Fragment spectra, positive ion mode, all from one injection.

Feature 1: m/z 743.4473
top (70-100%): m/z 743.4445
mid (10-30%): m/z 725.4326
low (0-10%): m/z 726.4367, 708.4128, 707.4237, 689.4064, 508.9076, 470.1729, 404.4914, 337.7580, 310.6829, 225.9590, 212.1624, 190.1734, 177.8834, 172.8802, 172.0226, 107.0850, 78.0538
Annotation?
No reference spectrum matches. No confident formula. Neutral losses: H2O to 725.4326, 2 H2O to 707.4237. Retention 438 s.

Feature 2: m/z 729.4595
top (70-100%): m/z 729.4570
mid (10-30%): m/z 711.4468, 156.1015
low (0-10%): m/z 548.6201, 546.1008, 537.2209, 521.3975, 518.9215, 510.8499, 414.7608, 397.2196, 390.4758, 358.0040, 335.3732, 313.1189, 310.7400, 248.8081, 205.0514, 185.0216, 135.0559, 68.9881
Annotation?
Tentative composition C41H63N2O9+. The selected precursor is its M+2 isotope peak. Retention 440 s.

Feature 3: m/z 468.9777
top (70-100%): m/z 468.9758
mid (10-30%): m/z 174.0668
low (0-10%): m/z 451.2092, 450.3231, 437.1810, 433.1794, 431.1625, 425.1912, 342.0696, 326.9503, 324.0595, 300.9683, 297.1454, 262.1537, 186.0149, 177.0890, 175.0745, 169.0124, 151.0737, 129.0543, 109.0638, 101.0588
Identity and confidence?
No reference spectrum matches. No confident formula. Small ions: 129.0543 C6H9O3+, 109.0638 C7H9O+. Retention 442 s.

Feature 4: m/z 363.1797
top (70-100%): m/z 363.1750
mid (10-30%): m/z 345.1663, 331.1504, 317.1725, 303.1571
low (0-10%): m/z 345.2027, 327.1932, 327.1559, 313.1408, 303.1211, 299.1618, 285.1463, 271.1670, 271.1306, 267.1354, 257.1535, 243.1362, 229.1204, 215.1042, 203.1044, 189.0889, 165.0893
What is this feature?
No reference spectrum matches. No confident formula. Neutral losses: CH2O2 to 317.1725, C2H4O2 to 303.1571, CH2O2 + H2O to 299.1618. Retention 446 s.

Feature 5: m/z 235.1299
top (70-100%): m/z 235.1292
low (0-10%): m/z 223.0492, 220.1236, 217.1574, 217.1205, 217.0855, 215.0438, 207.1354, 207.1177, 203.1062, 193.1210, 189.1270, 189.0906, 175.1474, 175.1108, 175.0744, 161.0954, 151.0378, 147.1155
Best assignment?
Tentative composition C12H20NaO3+. Retention 451 s.

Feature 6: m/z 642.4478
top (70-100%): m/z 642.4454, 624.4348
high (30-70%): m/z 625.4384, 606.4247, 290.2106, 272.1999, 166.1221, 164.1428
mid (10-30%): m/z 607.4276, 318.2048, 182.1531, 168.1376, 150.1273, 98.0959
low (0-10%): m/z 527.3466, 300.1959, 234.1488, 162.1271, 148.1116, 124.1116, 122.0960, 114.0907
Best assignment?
C37H60N3O6+; most likely C37H59N3O6 as [M+H]+. No structure assigned. Retention 453 s.
Peak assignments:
- m/z 98.0959 C6H12N+
- m/z 114.0907 C6H12NO+
- m/z 122.0960 C8H12N+
- m/z 124.1116 C8H14N+
- m/z 148.1116 C10H14N+
- m/z 150.1273 C10H16N+
- m/z 162.1271 C11H16N+
- m/z 164.1428 C11H18N+
- m/z 166.1221 C10H16NO+
- m/z 168.1376 C10H18NO+
- m/z 182.1531 C11H20NO+
- m/z 272.1999 C18H26NO+
- m/z 290.2106 C18H28NO2+
- m/z 318.2048 C19H28NO3+
- m/z 527.3466 C31H47N2O5+ (loss of C6H13NO)
- m/z 606.4247 C37H56N3O4+ (loss of 2 H2O)
- m/z 624.4348 C37H58N3O5+ (loss of H2O)
- m/z 642.4454 C37H60N3O6+ (precursor)

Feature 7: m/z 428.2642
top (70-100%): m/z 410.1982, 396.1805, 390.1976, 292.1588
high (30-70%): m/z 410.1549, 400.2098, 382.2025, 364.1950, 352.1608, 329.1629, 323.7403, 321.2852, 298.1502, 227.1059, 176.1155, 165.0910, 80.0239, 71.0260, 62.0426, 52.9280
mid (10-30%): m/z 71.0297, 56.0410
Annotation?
Tentative composition C22H38NO7+. This scan alone may not settle the call. Retention 453 s.

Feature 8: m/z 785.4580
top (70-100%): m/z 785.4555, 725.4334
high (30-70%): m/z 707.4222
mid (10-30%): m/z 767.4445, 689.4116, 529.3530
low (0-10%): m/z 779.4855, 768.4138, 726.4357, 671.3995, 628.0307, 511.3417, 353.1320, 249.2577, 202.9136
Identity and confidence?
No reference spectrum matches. No confident formula. Neutral losses: H2O to 767.4445, C2H4O2 to 725.4334. Retention 462 s.

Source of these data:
Source given for the study: environmental samples
Instrument: LTQ Orbitrap Elite
Run details: setting: surf zone; method: LC-MS/MS positive mode, LTQ Orbitrap Elite; latitude and longitude as deposited: 32.63 N, 117.14 W; material: seawater or river water; extract: PPL solid-phase extraction
Dataset: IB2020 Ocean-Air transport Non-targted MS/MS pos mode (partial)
